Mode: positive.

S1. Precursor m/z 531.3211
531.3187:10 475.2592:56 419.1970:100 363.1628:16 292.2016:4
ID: Tentative composition C31H48O5P+. Estimated probability 0.62. It comes off at 33.5 min.
Assigned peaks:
- 531.3187: C31H48O5P+ (precursor)
- 475.2592: C27H40O5P+ (C4H8 lost)
- 419.1970: C23H32O5P+

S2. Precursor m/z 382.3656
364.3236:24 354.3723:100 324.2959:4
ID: Ion C24H48NO2+, likely [M+H]+ of C24H47NO2; structure open. A better scan would help confirm this. Estimated probability 0.70. It comes off at 34.0 min.
Assigned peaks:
- 354.3723: C23H48NO+ (CO lost)

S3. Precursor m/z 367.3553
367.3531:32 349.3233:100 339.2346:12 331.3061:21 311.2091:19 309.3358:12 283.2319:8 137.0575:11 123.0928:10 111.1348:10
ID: Tentative composition C24H47O2+. Much of the strong signal is not assigned to this ion. It comes off at 34.0 min.

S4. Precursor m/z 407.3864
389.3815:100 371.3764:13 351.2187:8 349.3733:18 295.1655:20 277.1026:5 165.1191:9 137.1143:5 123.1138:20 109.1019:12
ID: Tentative composition C27H51O2+. It comes off at 34.0 min.

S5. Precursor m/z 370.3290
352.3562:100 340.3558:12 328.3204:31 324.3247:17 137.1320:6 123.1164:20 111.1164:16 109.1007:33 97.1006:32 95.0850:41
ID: Ion C22H44NO3+, likely [M+H]+ of C22H43NO3; structure open. Estimated probability 0.81. It comes off at 34.2 min.
Assigned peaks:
- 328.3204: C20H42NO2+ (C2H2O lost)
- 324.3247: C21H42NO+ (CH2O2 lost)
- 137.1320: C10H17+
- 123.1164: C9H15+
- 111.1164: C8H15+
- 109.1007: C8H13+
- 97.1006: C7H13+
- 95.0850: C7H11+

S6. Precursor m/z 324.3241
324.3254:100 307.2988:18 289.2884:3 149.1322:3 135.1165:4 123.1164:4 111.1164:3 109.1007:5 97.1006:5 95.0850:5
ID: Tentatively the lipid FA 21:1 amide (C21H41NO, [M+H]+). Estimated probability 0.63. It comes off at 34.2 min.
Assigned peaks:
- 324.3254: C21H42NO+ (precursor)
- 307.2988: C21H39O+ (NH3 lost)
- 289.2884: C21H37+ (H2O + NH3 lost)
- 149.1322: C11H17+
- 135.1165: C10H15+
- 123.1164: C9H15+
- 111.1164: C8H15+
- 109.1007: C8H13+
- 97.1006: C7H13+
- 95.0850: C7H11+

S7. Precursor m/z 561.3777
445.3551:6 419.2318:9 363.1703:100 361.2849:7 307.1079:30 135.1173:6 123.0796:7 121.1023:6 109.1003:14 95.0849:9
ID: Low-mass fragments fit 109.1003 C8H13+, 95.0849 C7H11+. It comes off at 34.3 min.

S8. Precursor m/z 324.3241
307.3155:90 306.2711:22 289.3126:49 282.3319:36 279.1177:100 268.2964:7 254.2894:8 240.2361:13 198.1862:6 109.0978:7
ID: Tentative composition C21H42NO+. A better scan would help confirm this. It comes off at 34.4 min.

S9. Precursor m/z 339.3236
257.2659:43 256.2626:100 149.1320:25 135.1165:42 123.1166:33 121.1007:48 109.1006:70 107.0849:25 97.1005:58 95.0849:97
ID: Ion C22H43O2+, likely [M+H]+ of C22H42O2; structure open. Estimated probability 0.91. It comes off at 34.4 min.
Assigned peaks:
- 149.1320: C11H17+
- 135.1165: C10H15+
- 123.1166: C9H15+
- 121.1007: C9H13+
- 109.1006: C8H13+
- 107.0849: C8H11+
- 97.1005: C7H13+
- 95.0849: C7H11+

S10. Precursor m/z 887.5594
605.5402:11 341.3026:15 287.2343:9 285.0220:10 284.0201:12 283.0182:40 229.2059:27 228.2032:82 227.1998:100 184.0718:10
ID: Tentative composition C47H84O13P+. A better scan would help confirm this. It comes off at 34.4 min.

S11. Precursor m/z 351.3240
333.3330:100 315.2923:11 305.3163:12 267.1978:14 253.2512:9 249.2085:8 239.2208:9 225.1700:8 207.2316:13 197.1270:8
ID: Composition C23H43O2+; not identified further. A better scan would help confirm this. Much of the strong signal is not assigned to this ion. It comes off at 34.5 min.

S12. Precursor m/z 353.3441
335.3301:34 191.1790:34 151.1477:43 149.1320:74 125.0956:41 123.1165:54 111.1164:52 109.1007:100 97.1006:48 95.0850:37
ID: Low-mass fragments fit 151.1477 C11H19+, 149.1320 C11H17+, 125.0956 C8H13O+, 123.1165 C9H15+, 111.1164 C8H15+, 109.1007 C8H13+, 97.1006 C7H13+, 95.0850 C7H11+. It comes off at 34.6 min.

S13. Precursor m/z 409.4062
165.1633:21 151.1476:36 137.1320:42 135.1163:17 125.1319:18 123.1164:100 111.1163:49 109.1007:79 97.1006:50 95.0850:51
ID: Low-mass fragments fit 165.1633 C12H21+, 151.1476 C11H19+, 137.1320 C10H17+, 135.1163 C10H15+, 125.1319 C9H17+, 123.1164 C9H15+, 111.1163 C8H15+, 109.1007 C8H13+, 97.1006 C7H13+, 95.0850 C7H11+. It comes off at 34.7 min.

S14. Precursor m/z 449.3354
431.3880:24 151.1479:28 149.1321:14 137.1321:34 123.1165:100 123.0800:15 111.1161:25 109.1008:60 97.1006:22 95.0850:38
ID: Tentative formulas, best first: C26H45N2O4+, score 0.74. Top candidate: [M+H]+ of C26H44N2O4. Under C26H45N2O4+: main product ions: 151.1479 C11H19+, 149.1321 C11H17+, 137.1321 C10H17+, 123.1165 C9H15+, 123.0800 C8H11O+, 111.1161 C8H15+, 109.1008 C8H13+, 97.1006 C7H13+, 95.0850 C7H11+. It comes off at 34.7 min.

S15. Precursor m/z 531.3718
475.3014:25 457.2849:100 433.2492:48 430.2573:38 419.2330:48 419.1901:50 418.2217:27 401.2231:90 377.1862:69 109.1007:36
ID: Low-mass fragments fit 109.1007 C8H13+. It comes off at 34.9 min.

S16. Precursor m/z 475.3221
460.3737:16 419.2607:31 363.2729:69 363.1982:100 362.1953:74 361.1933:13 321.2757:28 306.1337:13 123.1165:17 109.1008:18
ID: Neutral losses: C4H8 to 419.2607. Low-mass fragments fit 123.1165 C9H15+, 109.1008 C8H13+. It comes off at 35.1 min.

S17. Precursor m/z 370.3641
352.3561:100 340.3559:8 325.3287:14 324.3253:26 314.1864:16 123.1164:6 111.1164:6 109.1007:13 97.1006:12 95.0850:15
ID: Low-mass fragments fit 123.1164 C9H15+, 111.1164 C8H15+, 109.1007 C8H13+, 97.1006 C7H13+, 95.0850 C7H11+. It comes off at 35.2 min.

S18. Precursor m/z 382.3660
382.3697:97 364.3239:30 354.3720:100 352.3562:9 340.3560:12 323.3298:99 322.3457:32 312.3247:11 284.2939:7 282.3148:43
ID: Tentative formulas, best first: C24H48NO2+, score 0.90. Top candidate: [M+H]+ of C24H47NO2. Under C24H48NO2+: peaks explained: 354.3720 C23H48NO+, 352.3562 C23H46NO+, 340.3560 C22H46NO+, 323.3298 C22H43O+, 322.3457 C22H44N+, 312.3247 C20H42NO+, 284.2939 C18H38NO+, 282.3148 C19H40N+. Neutral losses: CO to 354.3720, C2H2O to 340.3560, C2H4O2 to 322.3457. It comes off at 35.2 min.

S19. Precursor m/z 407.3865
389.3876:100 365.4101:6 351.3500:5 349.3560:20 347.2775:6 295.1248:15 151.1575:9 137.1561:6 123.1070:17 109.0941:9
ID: Composition C27H51O2+; not identified further. A better scan would help confirm this. Much of the strong signal is not assigned to this ion. It comes off at 35.4 min.

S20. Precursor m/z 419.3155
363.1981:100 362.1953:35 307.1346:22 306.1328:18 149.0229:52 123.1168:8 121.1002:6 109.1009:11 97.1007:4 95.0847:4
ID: Ion C26H43O4+, likely [M+H]+ of C26H42O4; structure open. Much of the strong signal is not assigned to this ion. It comes off at 35.5 min.

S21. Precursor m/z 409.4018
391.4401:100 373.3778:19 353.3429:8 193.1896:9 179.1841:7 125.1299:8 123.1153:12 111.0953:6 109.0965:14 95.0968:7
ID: Composition C27H53O2+; not identified further. A better scan would help confirm this. Much of the strong signal is not assigned to this ion. It comes off at 35.7 min.

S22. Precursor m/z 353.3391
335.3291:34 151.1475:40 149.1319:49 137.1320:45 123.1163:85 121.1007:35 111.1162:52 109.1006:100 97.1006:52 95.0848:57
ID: Ion C23H45O2+, likely [M+H]+ of C23H44O2; structure open. Estimated probability 0.89. It comes off at 35.8 min.
Assigned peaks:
- 335.3291: C23H43O+ (H2O lost)
- 151.1475: C11H19+
- 149.1319: C11H17+
- 137.1320: C10H17+
- 123.1163: C9H15+
- 121.1007: C9H13+
- 111.1162: C8H15+
- 109.1006: C8H13+
- 97.1006: C7H13+
- 95.0848: C7H11+

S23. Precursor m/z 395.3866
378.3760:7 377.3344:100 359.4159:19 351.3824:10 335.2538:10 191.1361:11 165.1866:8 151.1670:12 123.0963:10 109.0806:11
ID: Composition C26H51O2+; not identified further. A better scan would help confirm this. Much of the strong signal is not assigned to this ion. It comes off at 35.8 min.

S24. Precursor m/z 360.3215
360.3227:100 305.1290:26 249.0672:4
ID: Composition C22H43NNaO+; not identified further. Another ion of the same compound would help confirm this. It comes off at 35.9 min.

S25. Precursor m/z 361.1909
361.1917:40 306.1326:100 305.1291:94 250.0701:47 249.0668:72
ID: Tentative composition C21H30O3P+. Class: Benzene and substituted derivatives. Estimated probability 0.67. It comes off at 36.1 min.
Structure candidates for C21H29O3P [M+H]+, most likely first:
- CC(C)(C)c1ccc(OP(C)(=O)Oc2ccc(C(C)(C)C)cc2)cc1 (0.08)
- CC(C)(C)c1ccccc1OP(C)(=O)Oc1ccccc1C(C)(C)C (in silico) (0.04)
- COP(Oc1ccc(C(C)(C)C)cc1)Oc1ccc(C(C)(C)C)cc1 (in silico) (0.03)
- other (0.85)
Assigned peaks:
- 361.1917: C21H30O3P+ (precursor)
- 305.1291: C17H22O3P+ (C4H8 lost)
- 249.0668: C13H14O3P+

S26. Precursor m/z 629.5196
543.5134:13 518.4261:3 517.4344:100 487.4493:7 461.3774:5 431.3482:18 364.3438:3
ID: Tentative formulas, best first: C39H69N2O4+, score 0.09. It comes off at 36.1 min.

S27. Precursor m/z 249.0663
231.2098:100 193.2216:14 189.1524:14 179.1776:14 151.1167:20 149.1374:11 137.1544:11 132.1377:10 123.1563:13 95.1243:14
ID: Composition C13H14O3P+; not identified further. A better scan would help confirm this. It comes off at 36.2 min.

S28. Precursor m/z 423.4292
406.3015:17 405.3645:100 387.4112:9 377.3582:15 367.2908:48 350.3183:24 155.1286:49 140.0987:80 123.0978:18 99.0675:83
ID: Tentative composition C27H55N2O+. A better scan would help confirm this. Much of the strong signal is not assigned to this ion. It comes off at 36.4 min.

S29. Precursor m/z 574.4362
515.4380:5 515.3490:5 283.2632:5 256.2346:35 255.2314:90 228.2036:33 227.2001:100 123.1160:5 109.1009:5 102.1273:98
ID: Tentative formulas, best first: C35H61NO3P+, score 0.10. Low-mass fragments fit 109.1009 C8H13+, 102.1273 C6H16N+. It comes off at 36.4 min.

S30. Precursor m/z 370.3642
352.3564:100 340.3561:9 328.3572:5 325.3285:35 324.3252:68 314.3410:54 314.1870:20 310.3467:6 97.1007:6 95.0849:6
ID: Tentative composition C23H48NO2+. A better scan would help confirm this. Estimated probability 0.62. It comes off at 36.4 min.
Assigned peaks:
- 352.3564: C23H46NO+ (H2O lost)
- 340.3561: C22H46NO+ (CH2O lost)
- 328.3572: C21H46NO+ (C2H2O lost)
- 324.3252: C21H42NO+ (C2H6O lost)
- 314.3410: C20H44NO+ (C3H4O lost)
- 310.3467: C21H44N+ (C2H4O2 lost)
- 97.1007: C7H13+
- 95.0849: C7H11+

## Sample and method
Species: Homo sapiens
Instrument: LTQ Orbitrap Velos
Sample metadata: treatment: mock infection; extract: MPLEx chloroform phase (lipids); method: lipidomics, positive mode, HSS T3 column, LTQ Orbitrap Velos; time: 36 h; material: primary human microvascular endothelial cells
Study: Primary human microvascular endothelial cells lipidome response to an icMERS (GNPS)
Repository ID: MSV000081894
